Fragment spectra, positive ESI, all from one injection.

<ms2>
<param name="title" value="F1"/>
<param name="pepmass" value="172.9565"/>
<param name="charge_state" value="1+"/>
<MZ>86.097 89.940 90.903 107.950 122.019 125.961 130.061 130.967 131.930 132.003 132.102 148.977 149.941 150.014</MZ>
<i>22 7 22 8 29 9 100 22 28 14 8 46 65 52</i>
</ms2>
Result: Probably not a sample metabolite as such: iron adduct ion, FeC4H6N2Cl+. Retention 186 s.

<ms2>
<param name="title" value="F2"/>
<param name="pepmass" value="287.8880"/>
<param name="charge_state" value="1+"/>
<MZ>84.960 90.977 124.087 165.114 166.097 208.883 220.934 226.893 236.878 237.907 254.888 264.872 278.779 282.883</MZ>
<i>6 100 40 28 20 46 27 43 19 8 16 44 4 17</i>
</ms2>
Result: Reads as inorganic or metal-containing ion. Retention 187 s.

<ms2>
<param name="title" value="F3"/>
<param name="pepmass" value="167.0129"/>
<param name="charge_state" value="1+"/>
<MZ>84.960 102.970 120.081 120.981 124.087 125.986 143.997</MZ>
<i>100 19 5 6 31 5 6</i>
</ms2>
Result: Probably not a sample metabolite as such: calcium adduct ion, CaC5H7N2O2+. Retention 186 s.

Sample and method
Acquired on: Q Exactive
Run type: blank
Method: C18 UHPLC, Q Exactive, positive mode
Study: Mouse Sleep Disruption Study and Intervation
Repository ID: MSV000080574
